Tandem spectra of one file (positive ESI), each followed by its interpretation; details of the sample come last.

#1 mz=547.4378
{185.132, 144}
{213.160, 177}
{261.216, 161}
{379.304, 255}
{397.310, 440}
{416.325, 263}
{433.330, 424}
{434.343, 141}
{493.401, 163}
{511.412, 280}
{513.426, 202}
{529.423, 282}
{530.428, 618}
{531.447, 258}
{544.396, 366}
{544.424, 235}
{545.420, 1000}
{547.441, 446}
Tentative composition C34H59O5+. A better scan would help confirm this. tR 5.7 min.

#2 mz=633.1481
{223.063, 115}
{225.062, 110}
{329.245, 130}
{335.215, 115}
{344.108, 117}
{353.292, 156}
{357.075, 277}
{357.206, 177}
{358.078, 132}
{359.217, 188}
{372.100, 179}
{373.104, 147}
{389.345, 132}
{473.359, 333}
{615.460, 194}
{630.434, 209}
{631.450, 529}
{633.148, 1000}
Tentative composition C27H30NaO16+. Another ion of the same compound would help confirm this. tR 5.8 min.

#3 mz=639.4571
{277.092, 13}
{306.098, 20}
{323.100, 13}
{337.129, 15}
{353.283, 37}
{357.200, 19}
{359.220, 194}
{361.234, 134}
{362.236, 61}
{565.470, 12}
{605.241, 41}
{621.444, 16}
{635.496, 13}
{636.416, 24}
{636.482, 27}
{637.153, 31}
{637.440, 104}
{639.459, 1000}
Tentative formulas, best first: C35H63N2O8+, score 0.19. tR 5.8 min.

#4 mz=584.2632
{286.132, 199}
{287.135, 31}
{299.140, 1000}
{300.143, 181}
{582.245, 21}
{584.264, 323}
Tentative formulas, best first: C35H38NO7+, score 0.11. tR 5.8 min.

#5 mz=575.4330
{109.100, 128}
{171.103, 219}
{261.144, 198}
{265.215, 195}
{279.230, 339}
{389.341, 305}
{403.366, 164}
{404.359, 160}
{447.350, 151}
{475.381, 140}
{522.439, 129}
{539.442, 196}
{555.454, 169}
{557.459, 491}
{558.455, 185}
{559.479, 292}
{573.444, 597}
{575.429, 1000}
Unassigned. tR 5.8 min.

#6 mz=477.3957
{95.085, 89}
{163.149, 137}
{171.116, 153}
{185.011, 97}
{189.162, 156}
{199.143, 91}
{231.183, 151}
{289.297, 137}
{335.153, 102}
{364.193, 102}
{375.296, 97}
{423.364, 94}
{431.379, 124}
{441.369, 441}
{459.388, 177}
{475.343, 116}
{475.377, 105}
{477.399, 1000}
Tentative composition C30H53O4+. tR 5.9 min.

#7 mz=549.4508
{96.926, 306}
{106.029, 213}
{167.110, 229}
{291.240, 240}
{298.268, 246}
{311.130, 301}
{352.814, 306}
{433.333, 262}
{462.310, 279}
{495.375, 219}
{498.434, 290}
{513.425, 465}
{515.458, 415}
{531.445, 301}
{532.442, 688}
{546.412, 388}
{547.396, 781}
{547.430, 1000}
Tentative composition C34H61O5+. Some main peaks are unassigned, so the spectrum may be mixed. tR 5.9 min.

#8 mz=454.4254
{138.125, 206}
{155.104, 72}
{166.121, 302} [C10H16NO+]
{184.134, 491} [C10H18NO2+]
{269.321, 93} [C19H41+]
{270.321, 166}
{271.320, 196}
{285.815, 105}
{358.256, 84}
{390.377, 68} [C26H48NO+ loss of C2H8O2]
{408.423, 86} [C27H54NO+ loss of CH2O2]
{413.258, 157}
{414.272, 77}
{433.499, 77}
{436.415, 1000} [C28H54NO2+ loss of H2O]
{437.421, 472}
{438.428, 135}
{454.428, 477} [C28H56NO3+ precursor]
Tentatively 10-(octadecylamino)-10-oxodecanoic acid, CCCCCCCCCCCCCCCCCCNC(=O)CCCCCCCCC(=O)O or a related isomer (C28H55NO3, [M+H]+). tR 5.9 min.
Structure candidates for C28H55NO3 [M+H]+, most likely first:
10-(octadecylamino)-10-oxodecanoic acid, CCCCCCCCCCCCCCCCCCNC(=O)CCCCCCCCC(=O)O 0.60
something else 0.40

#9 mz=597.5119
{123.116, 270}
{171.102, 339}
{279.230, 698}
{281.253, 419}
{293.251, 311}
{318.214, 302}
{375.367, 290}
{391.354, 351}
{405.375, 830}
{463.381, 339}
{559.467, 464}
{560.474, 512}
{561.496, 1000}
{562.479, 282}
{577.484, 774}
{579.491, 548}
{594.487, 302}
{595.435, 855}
Tentative composition C36H69O6+. A better scan would help confirm this. tR 5.9 min.

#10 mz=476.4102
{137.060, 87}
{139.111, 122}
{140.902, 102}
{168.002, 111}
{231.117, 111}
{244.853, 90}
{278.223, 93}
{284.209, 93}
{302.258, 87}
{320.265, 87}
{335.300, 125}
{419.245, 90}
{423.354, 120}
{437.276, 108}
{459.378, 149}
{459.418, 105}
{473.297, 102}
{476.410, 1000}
Tentative composition C28H55NNaO3+. Another ion of the same compound would help confirm this. tR 5.9 min.

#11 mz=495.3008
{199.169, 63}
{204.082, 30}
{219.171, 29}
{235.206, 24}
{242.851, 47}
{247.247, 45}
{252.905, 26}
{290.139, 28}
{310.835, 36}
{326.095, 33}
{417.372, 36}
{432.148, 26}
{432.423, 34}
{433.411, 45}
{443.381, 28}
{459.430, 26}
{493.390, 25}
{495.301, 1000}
Ion formula C29H45NaO3P+; adduct and structure open. Another ion of the same compound would help confirm this. tR 5.9 min.

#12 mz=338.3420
{83.085, 147} [C6H11+]
{95.082, 48}
{97.102, 48} [C7H13+]
{107.084, 54}
{111.115, 127} [C8H15+]
{123.114, 70}
{125.096, 76} [C8H13O+]
{135.118, 98} [C10H15+]
{142.121, 60} [C8H16NO+]
{149.133, 80} [C11H17+]
{153.128, 61} [C10H17O+]
{170.155, 56} [C10H20NO+]
{221.224, 46}
{303.306, 121} [C22H39+ loss of H2O + NH3]
{317.178, 54}
{321.313, 306} [C22H41O+ loss of NH3]
{322.316, 89}
{338.342, 1000} [C22H44NO+ precursor]
Ion formula C22H44NO+; adduct and structure open. tR 5.9 min.

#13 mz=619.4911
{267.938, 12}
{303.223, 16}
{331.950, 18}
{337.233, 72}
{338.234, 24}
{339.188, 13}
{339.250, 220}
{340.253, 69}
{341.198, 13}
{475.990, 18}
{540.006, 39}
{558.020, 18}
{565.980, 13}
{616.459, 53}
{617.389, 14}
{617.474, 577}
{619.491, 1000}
Tentative composition C36H68NaO6+. Another ion of the same compound would help confirm this. tR 5.9 min.

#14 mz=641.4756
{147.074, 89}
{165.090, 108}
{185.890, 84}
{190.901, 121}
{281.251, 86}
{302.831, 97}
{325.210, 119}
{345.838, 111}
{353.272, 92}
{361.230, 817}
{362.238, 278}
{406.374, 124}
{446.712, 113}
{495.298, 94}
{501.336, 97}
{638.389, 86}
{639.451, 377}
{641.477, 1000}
Tentative composition C40H65O6+. A better scan would help confirm this. Some main peaks are unassigned, so the spectrum may be mixed. tR 6.0 min.

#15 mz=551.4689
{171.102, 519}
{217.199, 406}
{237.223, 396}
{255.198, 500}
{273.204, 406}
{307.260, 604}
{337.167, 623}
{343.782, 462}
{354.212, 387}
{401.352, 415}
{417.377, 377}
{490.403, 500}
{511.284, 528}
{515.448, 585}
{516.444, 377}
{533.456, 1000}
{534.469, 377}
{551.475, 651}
Tentative composition C34H63O5+. A better scan would help confirm this. tR 6.0 min.

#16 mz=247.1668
{124.034, 58}
{124.087, 1000} [C6H10N3+]
{125.089, 102}
{149.082, 42} [C7H9N4+ loss of C5H10N2]
{189.115, 99} [C10H13N4+ loss of C2H6N2]
{190.000, 61}
{206.140, 217} [C10H16N5+ loss of C2H3N]
{212.883, 42}
{230.134, 52}
{232.850, 58}
Tentative composition C12H19N6+. A better scan would help confirm this. tR 6.0 min.

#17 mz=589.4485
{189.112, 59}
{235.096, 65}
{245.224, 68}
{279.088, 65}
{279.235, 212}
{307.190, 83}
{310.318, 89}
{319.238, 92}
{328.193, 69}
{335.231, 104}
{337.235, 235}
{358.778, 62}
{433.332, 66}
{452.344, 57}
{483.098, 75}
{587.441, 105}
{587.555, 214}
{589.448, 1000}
Tentative composition C34H62NaO6+. Another ion of the same compound would help confirm this. tR 6.0 min.

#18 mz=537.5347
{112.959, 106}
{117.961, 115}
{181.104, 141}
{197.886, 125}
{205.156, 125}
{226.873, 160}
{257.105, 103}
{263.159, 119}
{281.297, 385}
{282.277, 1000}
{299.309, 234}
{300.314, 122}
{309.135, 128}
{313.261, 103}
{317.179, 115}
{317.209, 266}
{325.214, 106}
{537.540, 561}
Ion formula C34H69N2O2+; adduct and structure open. A better scan would help confirm this. tR 6.0 min.

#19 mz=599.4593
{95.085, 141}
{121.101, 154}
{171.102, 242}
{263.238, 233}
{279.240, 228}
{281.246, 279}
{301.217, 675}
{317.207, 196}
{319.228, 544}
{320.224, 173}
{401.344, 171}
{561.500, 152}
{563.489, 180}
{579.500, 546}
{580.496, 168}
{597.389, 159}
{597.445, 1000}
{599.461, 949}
Tentative composition C36H64NaO5+. Another ion of the same compound would help confirm this. tR 6.0 min.

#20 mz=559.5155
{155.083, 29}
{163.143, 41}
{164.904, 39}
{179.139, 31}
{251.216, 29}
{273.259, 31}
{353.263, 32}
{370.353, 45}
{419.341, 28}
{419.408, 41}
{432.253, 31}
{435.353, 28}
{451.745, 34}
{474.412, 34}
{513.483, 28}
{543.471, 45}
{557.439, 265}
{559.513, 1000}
Tentative composition C34H68N2NaO2+. Another ion of the same compound would help confirm this. tR 6.0 min.

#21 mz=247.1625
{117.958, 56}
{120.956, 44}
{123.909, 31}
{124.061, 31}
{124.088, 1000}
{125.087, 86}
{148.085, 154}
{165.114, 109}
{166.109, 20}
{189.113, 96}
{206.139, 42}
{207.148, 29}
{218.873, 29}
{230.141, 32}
The ion at 124.088 would be the monomer if this is a proton-bound dimer. Tentative formulas, best first: C11H23N2O4+, score 0.19. tR 6.1 min.

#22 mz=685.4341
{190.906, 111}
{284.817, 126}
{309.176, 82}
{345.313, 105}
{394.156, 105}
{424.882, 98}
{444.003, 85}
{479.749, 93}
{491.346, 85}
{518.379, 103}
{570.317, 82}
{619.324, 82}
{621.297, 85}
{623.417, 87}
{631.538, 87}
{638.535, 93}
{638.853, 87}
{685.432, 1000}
Ion formula C42H63NaO4P+; adduct and structure open. Another ion of the same compound would help confirm this. tR 6.2 min.

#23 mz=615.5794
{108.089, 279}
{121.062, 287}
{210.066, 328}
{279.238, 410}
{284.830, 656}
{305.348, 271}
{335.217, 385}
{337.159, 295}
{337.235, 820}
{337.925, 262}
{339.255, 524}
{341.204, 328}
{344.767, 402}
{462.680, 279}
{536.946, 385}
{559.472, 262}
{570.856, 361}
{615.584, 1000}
Tentative composition C38H76N2NaO2+. Another ion of the same compound would help confirm this. Some main peaks are unassigned, so the spectrum may be mixed. tR 6.2 min.

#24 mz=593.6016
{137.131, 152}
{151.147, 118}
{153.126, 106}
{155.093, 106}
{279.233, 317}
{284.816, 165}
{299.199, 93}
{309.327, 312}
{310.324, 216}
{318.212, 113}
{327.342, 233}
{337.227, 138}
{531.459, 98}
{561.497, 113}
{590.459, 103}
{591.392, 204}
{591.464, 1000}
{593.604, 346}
Tentative composition C38H77N2O2+. A better scan would help confirm this. tR 6.2 min.

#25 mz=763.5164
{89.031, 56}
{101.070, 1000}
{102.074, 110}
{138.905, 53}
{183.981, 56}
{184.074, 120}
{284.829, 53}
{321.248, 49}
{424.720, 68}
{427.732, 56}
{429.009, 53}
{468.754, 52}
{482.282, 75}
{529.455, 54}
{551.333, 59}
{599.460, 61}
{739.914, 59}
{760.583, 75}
Tentative composition C42H77NaO8P+. Another ion of the same compound would help confirm this. Some main peaks are unassigned, so the spectrum may be mixed. tR 6.3 min.

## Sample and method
Sample origin: Homo sapiens
Acquired on: maXis
Preparation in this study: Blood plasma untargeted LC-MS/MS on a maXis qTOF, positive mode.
This injection: treatment: probe drugs (omeprazole, dextromethorphan, caffeine, midazolam); method: LC-MS/MS positive mode maXis; material: blood plasma; clinical group: before antibiotics; time: 360 min after dosing
Data set: INN - Drug Metabolism Blood
Tags: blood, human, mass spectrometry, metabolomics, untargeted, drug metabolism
